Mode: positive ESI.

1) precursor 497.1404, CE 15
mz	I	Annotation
142.9407	4
149.0577	4
157.9398	4
176.8265	3
196.0685	5
228.0147	3
236.0479	3
250.9717	3
260.8365	3
265.2032	4
275.9952	3
310.7108	3
312.1047	3
312.2035	3
321.1096	100	C18H18NaO4+
322.1093	8
322.1173	7
344.2686	3
348.7850	3
352.7091	3
361.9625	3
373.6939	6
382.4487	3
399.0911	3
403.4608	3
408.9692	4
431.3403	3
471.2657	3
Ion formula probably C24H26NaO10+. A better scan would help confirm this. Confidence 0.77. Eluted at 5.3 min.

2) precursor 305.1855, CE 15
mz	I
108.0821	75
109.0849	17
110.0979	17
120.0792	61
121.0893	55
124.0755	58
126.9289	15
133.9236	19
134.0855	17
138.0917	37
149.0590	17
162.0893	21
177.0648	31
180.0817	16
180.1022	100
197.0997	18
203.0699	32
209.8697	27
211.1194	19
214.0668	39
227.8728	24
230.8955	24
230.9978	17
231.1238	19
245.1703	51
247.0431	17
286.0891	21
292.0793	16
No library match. Candidate ion formulas, none certain: C17H25N2O3+ (57% of fragment height). If right, neutral C17H24N2O3, [M+H]+. Assuming C17H25N2O3+: fragments: 203.0699 C12H11O3+, 180.1022 C10H14NO2+, 177.0648 C9H9N2O2+, 149.0590 C9H9O2+, 138.0917 C8H12NO+, 124.0755 C7H10NO+, 110.0979 C7H12N+, 108.0821 C7H10N+. Eluted at 5.4 min.

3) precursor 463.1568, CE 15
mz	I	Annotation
101.0564	3
151.0742	2
175.0551	3
175.0726	2
199.0225	2
225.2783	2
287.1258	83	C15H20NaO4+
288.1283	9
303.3602	3
334.8287	2
402.1870	2
412.8349	2
445.8631	2
449.0715	3
463.1565	100	C21H28NaO10+ precursor
Ion formula probably C21H28NaO10+. A better scan would help confirm this. Confidence 0.80. Eluted at 5.4 min.

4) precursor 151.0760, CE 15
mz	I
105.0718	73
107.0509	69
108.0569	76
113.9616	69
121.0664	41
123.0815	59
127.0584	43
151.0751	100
Composition C9H11O2+; not identified further. A better scan would help confirm this. Eluted at 5.4 min.

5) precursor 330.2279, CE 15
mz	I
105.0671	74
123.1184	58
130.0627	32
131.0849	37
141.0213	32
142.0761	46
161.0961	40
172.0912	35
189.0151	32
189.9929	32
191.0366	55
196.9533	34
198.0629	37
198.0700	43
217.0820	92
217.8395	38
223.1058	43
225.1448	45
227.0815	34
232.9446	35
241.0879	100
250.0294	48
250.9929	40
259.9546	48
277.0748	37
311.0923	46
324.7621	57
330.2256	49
Ion formula probably C17H32NO5+. A better scan would help confirm this. Much of the strong signal is not assigned to this ion. Eluted at 5.4 min.

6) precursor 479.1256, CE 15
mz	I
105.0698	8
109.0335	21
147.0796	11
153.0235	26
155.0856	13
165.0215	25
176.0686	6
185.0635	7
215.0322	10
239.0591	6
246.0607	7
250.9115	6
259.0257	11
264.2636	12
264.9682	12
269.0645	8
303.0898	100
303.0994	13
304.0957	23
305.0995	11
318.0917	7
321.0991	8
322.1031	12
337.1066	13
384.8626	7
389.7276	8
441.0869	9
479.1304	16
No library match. Formula: undetermined. Fragments with one fitting formula: 155.0856 C12H11+, 105.0698 C8H9+. Eluted at 5.4 min.

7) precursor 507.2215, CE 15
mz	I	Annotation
119.0504	6	C8H7O+
129.0699	3
135.0820	6	C9H11O+
147.0442	100	C9H7O2+
148.0444	4
148.0489	7
151.0772	4
157.1032	5
161.0582	16
161.0640	9
185.0966	3
201.0939	3
209.0961	3
211.1505	3
223.1125	4
225.1262	3
253.1494	5
277.1605	5	C20H21O+
285.1886	3
295.1696	20	C20H23O2+
313.1750	8
313.1816	15	C20H25O3+
314.1839	8
331.1939	5
332.1490	5
432.0343	4
443.7704	4
507.2188	11	C26H35O10+ precursor
Ion formula probably C26H35O10+. This ion alone may not settle the call. Confidence 0.57. Eluted at 5.5 min.

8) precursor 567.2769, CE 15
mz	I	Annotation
113.9400	9
183.9984	10
184.0789	9
243.0771	12
244.9860	10
244.9931	13	C8H5O9+
304.0406	11
329.0714	9
335.0353	14
352.0393	9
352.0763	8
353.0448	26
353.1718	30
354.0567	100
354.1722	13
355.0559	17
391.2447	97	C21H36NaO5+
392.2515	35
412.0618	13
412.0683	11
413.0667	32
425.0718	20
440.0490	9
441.0618	9
444.1478	11
498.7272	9
529.2053	12
567.2737	18	C27H44NaO11+ precursor
Likely formula C27H44O11 ([M+Na]+, ion C27H44NaO11+). A better scan would help confirm this. Confidence 0.84. Eluted at 5.5 min.

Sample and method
Instrument: Waters SYNAPT G2-S
